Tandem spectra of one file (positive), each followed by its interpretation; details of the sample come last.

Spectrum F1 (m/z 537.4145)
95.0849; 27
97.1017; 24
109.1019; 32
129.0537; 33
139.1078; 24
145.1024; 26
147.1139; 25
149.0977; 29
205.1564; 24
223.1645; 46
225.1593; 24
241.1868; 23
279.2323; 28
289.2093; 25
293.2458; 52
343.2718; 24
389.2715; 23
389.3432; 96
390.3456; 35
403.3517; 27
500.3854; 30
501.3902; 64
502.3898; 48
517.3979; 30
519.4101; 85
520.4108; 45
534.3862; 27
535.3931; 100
Best ion formula, uncertain: C32H57O6+. Retention time: 9.4 min.

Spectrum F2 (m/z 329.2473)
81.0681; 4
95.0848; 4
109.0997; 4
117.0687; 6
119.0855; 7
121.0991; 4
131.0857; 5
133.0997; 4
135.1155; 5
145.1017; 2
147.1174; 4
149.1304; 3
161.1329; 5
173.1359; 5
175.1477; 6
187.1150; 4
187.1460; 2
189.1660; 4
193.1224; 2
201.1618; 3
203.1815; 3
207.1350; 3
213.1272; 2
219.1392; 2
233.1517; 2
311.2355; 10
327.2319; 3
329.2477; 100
The ion is C22H33O2+. Retention time: 9.4 min.

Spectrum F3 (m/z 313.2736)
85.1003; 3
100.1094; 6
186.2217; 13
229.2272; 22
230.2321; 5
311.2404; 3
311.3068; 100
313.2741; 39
The ion is C19H37O3+. This scan alone may not settle the call. Much of the strong signal is not assigned to this ion. Retention time: 9.3 min.

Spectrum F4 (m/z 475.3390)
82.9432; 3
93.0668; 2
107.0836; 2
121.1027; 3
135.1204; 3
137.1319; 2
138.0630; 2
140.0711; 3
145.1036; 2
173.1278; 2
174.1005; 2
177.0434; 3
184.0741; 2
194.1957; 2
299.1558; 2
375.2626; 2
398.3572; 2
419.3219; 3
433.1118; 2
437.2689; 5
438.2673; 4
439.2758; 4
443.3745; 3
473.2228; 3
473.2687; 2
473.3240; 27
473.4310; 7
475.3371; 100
Fragments with one fitting formula: 173.1278 C8H17N2O2+, 137.1319 C10H17+. Retention time: 9.3 min.

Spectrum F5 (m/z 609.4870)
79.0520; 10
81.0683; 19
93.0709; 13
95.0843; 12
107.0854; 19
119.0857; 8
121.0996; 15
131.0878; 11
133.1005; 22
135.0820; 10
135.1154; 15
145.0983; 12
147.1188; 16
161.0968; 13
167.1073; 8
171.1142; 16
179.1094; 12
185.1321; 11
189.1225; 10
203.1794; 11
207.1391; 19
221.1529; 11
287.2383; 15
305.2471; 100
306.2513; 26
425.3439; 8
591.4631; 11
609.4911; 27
The ion is C40H65O4+. This scan alone may not settle the call. Retention time: 9.5 min.
Assigned peaks: 95.0843 C7H11+ | 107.0854 C8H11+ | 119.0857 C9H11+ | 121.0996 C9H13+ | 133.1005 C10H13+ | 135.1154 C10H15+ | 185.1321 C14H17+ | 203.1794 C15H23+ | 221.1529 C14H21O2+ | 305.2471 C20H33O2+ | 609.4911 C40H65O4+ (precursor)

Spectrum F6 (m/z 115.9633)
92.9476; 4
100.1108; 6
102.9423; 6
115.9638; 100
Likely inorganic or metal-containing ion. This scan alone may not settle the call. Retention time: 9.5 min.

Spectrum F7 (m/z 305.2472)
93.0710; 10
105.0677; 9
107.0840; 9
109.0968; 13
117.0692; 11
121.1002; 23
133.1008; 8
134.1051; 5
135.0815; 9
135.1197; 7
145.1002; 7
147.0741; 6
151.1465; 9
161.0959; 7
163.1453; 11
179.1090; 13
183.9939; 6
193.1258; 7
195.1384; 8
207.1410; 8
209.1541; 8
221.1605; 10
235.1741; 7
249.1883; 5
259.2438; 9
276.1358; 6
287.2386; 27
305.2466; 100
The ion is C20H33O2+. Retention time: 9.5 min.

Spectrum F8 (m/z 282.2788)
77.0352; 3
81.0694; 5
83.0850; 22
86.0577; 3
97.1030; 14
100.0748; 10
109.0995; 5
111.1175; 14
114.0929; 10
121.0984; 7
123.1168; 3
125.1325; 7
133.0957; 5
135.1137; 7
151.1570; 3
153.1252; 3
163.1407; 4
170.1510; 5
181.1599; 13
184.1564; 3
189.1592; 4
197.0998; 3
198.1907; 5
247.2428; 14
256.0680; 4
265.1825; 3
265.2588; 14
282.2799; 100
Fragments with one fitting formula: 125.1325 C9H17+, 123.1168 C9H15+, 83.0850 C6H11+, 81.0694 C6H9+. Retention time: 9.4 min.

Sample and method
Organism or sample type: Homo sapiens
Instrument: maXis 4G
Preparation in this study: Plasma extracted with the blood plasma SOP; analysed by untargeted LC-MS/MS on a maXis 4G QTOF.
Clinical group: healthy
Material: blood plasma
Data set: Nobel twin study blood plasma
